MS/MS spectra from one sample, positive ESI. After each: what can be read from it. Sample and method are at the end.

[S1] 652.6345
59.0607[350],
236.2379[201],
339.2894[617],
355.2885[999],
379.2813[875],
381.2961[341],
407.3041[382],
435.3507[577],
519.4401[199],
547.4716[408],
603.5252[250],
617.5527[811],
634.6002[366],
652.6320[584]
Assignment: Low-mass fragments fit 59.0607 C2H7N2+. Formula: undetermined. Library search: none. Retention 8.1 min.

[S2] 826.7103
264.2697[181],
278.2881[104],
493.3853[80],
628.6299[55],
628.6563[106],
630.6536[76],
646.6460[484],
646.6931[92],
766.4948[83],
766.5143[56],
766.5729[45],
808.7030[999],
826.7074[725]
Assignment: Neutral losses: H2O to 808.7030, C6H12O6 to 646.6460. Formula: undetermined. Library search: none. Retention 8.6 min.

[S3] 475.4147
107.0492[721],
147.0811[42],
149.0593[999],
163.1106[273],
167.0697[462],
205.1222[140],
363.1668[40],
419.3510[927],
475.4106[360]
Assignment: Tentatively octadecyl 3-(3-tert-butyl-4-hydroxyphenyl)propanoate, CCCCCCCCCCCCCCCCCCOC(=O)CCc1ccc(O)c(C(C)(C)C)c1 or a related isomer (C31H54O3, [M+H]+). Retention 8.2 min.
Chance of each structure for C31H54O3 [M+H]+: octadecyl 3-(3-tert-butyl-4-hydroxyphenyl)propanoate, CCCCCCCCCCCCCCCCCCOC(=O)CCc1ccc(O)c(C(C)(C)C)c1, p=58%; tetradecyl 3-(3,5-ditert-butyl-4-hydroxyphenyl)propanoate, CCCCCCCCCCCCCCOC(=O)CCc1cc(C(C)(C)C)c(O)c(C(C)(C)C)c1, p=6%; octadecan-2-yl 3-(3-tert-butyl-4-hydroxyphenyl)propanoate, CCCCCCCCCCCCCCCCC(C)OC(=O)CCc1ccc(O)c(C(C)(C)C)c1, p=4%; octadecyl 3-(2-tert-butyl-4-hydroxyphenyl)propanoate, CCCCCCCCCCCCCCCCCCOC(=O)CCc1ccc(O)cc1C(C)(C)C, p=4%; something else, p=28%
Peak assignments: 475.4106 precursor; 419.3510 C27H47O3+ (C4H8 lost); 205.1222 C13H17O2+; 167.0697 C9H11O3+; 149.0593 C9H9O2+; 147.0811 C10H11O+; 107.0492 C7H7O+

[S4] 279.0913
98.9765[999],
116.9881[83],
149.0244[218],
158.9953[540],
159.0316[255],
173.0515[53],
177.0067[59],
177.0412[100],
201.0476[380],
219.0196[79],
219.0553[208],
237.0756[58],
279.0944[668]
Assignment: The ion is C18H16OP+. Some main peaks are unassigned, so the spectrum may be mixed. Retention 8.6 min.

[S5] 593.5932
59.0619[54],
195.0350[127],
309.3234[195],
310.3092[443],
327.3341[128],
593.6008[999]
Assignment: Ion formula probably C38H77N2O2+. A better scan would help confirm this. Retention 8.3 min.

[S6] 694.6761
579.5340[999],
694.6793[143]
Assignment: Reads as inorganic or metal-containing ion. Retention 8.7 min.

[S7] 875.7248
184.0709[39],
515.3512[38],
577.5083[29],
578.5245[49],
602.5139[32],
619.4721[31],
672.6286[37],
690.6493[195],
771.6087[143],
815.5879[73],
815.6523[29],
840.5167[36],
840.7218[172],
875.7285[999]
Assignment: Ion formula probably C50H101NO8P+. What was isolated is the M+1 isotope of that ion. Retention 9.0 min.

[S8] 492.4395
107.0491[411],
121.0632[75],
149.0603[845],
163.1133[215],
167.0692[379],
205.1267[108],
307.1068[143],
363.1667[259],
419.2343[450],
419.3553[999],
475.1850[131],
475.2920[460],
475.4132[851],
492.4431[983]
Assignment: Ion formula probably C31H58NO3+. Another ion of the same compound would help confirm this. Retention 8.3 min.

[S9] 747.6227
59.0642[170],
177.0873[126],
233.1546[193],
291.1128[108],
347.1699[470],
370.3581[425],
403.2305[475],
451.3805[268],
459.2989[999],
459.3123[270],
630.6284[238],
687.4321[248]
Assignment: Ion formula probably C45H83N2O6+. Another ion of the same compound would help confirm this. Retention 8.7 min.

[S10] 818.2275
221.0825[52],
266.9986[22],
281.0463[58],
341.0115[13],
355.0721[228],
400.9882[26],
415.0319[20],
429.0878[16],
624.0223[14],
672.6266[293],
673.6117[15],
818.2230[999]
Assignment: Reads as siloxane background ion. A better scan would help confirm this. Retention 9.0 min.

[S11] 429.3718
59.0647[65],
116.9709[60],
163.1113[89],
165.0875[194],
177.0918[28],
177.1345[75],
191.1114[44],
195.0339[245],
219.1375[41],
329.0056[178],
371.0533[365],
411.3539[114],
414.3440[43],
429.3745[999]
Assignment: The ion is C29H49O2+. A better scan would help confirm this. Retention 8.8 min.

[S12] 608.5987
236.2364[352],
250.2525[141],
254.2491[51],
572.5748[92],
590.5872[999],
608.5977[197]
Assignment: Tentatively the lipid Cer 39:1;O2 (C39H77NO3, [M+H]+). Retention 8.3 min.
Peak assignments: 608.5977 precursor; 590.5872 C39H76NO2+ (H2O lost); 572.5748 C39H74NO+ (2 H2O lost); 254.2491 C16H32NO+; 250.2525 C17H32N+; 236.2364 C16H30N+

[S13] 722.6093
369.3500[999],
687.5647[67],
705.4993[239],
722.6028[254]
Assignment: Likely the lipid CE 20:4;O2 (C47H76O4, [M+NH4]+). Retention 8.8 min.
Peak assignments: 722.6028 precursor; 369.3500 C27H45+

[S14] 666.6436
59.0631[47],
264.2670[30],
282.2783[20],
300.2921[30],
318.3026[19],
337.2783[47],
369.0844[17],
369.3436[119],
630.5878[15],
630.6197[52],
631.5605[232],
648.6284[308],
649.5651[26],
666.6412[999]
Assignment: The ion is C42H84NO4+. A better scan would help confirm this. Retention 8.3 min.

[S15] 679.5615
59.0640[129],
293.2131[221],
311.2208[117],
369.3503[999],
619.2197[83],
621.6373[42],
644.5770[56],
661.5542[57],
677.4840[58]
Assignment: Ion formula probably C45H75O4+. Retention 8.8 min.
Peak assignments: 661.5542 C45H73O3+ (H2O lost); 369.3503 C27H45+; 311.2208 C18H31O4+; 293.2131 C18H29O3+

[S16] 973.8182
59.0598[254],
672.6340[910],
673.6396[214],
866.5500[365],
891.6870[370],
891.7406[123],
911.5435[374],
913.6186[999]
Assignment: Ion formula probably C59H109N2O8+. Another ion of the same compound would help confirm this. Retention 8.9 min.

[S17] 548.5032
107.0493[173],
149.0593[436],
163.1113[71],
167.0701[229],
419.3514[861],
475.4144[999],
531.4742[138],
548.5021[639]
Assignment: Likely Irganox 1076, CCCCCCCCCCCCCCCCCCOC(=O)CCc1cc(C(C)(C)C)c(O)c(C(C)(C)C)c1 or a close isomer (C35H62O3, [M+NH4]+). Likely class: Fatty Acyls. Retention 8.4 min.
Chance of each structure for C35H62O3 [M+NH4]+: Irganox 1076, CCCCCCCCCCCCCCCCCCOC(=O)CCc1cc(C(C)(C)C)c(O)c(C(C)(C)C)c1, p=77%; octadecyl 3-(2,3-ditert-butyl-4-hydroxyphenyl)propanoate, CCCCCCCCCCCCCCCCCCOC(=O)CCc1ccc(O)c(C(C)(C)C)c1C(C)(C)C, p=3%; something else, p=20%
Peak assignments: 548.5021 precursor; 531.4742 C35H63O3+ (NH3 lost); 475.4144 C31H55O3+ (C4H11N lost); 419.3514 C27H47O3+; 167.0701 C9H11O3+; 163.1113 C11H15O+; 149.0593 C9H9O2+; 107.0493 C7H7O+

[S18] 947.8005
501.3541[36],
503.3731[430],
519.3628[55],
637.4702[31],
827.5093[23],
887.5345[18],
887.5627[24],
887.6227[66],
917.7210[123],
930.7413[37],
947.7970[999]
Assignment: Ion formula probably C57H107N2O8+. Another ion of the same compound would help confirm this. Retention 8.9 min.
Peak assignments: 947.7970 precursor; 637.4702 C37H65O8+; 503.3731 C31H51O5+

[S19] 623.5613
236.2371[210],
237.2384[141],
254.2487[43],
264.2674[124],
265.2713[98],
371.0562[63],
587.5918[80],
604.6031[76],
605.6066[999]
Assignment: The ion is C39H75O5+. Some main peaks are unassigned, so the spectrum may be mixed. Retention 8.6 min.

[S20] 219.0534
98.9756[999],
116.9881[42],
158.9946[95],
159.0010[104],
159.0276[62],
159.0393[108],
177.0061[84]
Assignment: Reads as metal adduct ion. Retention 8.7 min.

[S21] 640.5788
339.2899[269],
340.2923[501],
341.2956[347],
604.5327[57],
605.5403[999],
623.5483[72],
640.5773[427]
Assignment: The ion is C39H76NO5+. What was isolated is the M+2 isotope of that ion. Retention 8.1 min.

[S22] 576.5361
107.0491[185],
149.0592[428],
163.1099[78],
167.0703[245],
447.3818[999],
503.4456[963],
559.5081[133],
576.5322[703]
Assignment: Tentatively icosyl 3-(3,5-ditert-butyl-4-hydroxyphenyl)propanoate, CCCCCCCCCCCCCCCCCCCCOC(=O)CCc1cc(C(C)(C)C)c(O)c(C(C)(C)C)c1 or a related isomer (C37H66O3, [M+NH4]+). Retention 8.8 min.
Chance of each structure for C37H66O3 [M+NH4]+: icosyl 3-(3,5-ditert-butyl-4-hydroxyphenyl)propanoate, CCCCCCCCCCCCCCCCCCCCOC(=O)CCc1cc(C(C)(C)C)c(O)c(C(C)(C)C)c1, p=55%; CCCCCCCCCCCCCCc1c(CCC(=O)OCCCCCCCCCC)ccc(O)c1C(C)(C)C, p=4%; icosan-9-yl 3-(3,5-ditert-butyl-4-hydroxyphenyl)propanoate, CCCCCCCCCCCC(CCCCCCCC)OC(=O)CCc1cc(C(C)(C)C)c(O)c(C(C)(C)C)c1, p=3%; something else, p=38%
Peak assignments: 576.5322 precursor; 559.5081 C37H67O3+ (NH3 lost); 503.4456 C33H59O3+ (C4H11N lost); 447.3818 C29H51O3+; 167.0703 C9H11O3+; 149.0592 C9H9O2+; 107.0491 C7H7O+

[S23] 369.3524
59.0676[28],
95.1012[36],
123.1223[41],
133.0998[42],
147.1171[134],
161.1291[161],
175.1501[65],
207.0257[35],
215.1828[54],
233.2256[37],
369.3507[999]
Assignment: The ion is C27H45+. May be an in-source fragment. Retention 8.9 min.

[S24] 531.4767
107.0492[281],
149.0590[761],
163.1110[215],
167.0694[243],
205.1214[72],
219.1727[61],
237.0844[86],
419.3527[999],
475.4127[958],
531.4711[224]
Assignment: Likely Irganox 1076, CCCCCCCCCCCCCCCCCCOC(=O)CCc1cc(C(C)(C)C)c(O)c(C(C)(C)C)c1 or a close isomer (C35H62O3, [M+H]+). Likely class: Fatty Acyls. Retention 8.2 min.
Chance of each structure for C35H62O3 [M+H]+: Irganox 1076, CCCCCCCCCCCCCCCCCCOC(=O)CCc1cc(C(C)(C)C)c(O)c(C(C)(C)C)c1, p=77%; something else, p=23%
Peak assignments: 475.4127 C31H55O3+ (C4H8 lost); 419.3527 C27H47O3+; 205.1214 C13H17O2+; 167.0694 C9H11O3+; 163.1110 C11H15O+; 149.0590 C9H9O2+; 107.0492 C7H7O+

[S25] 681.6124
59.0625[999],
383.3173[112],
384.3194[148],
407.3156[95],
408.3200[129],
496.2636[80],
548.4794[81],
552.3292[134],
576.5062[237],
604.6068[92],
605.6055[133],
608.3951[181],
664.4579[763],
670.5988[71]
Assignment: Ion formula probably C41H81N2O5+. A better scan would help confirm this. Retention 8.6 min.

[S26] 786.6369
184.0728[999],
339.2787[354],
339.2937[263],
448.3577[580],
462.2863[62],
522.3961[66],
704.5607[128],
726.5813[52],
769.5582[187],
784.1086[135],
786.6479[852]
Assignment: The ion is C45H89NO7P+. A better scan would help confirm this. Retention 8.7 min.
Peak assignments: 726.5813 C42H81NO6P+ (C3H8O lost); 704.5607 C39H79NO7P+ (C6H10 lost); 448.3577 C24H51NO4P+; 339.2937 C24H37N+•; 184.0728 C5H15NO4P+

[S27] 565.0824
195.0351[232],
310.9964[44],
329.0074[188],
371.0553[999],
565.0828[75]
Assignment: Formula candidates: C16H27N2O16P2+ (score 0.10, explains 90%). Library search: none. Retention 8.3 min.

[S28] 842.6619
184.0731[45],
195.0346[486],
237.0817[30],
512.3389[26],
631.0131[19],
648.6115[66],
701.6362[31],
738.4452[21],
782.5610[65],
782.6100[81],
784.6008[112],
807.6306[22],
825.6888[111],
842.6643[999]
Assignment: Ion formula probably C48H93NO8P+. A better scan would help confirm this. Retention 8.7 min.

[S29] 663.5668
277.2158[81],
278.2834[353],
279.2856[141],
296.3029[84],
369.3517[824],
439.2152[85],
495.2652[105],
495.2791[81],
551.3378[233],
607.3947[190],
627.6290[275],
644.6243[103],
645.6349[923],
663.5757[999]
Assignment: Ion formula probably C45H75O3+. A better scan would help confirm this. Retention 8.6 min.

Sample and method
Method: positive ion mode
Run type: pooled QC
Dataset: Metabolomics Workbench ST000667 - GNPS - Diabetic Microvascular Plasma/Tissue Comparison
Tags: Metabolomics Workbench, ST000667, MS analysis
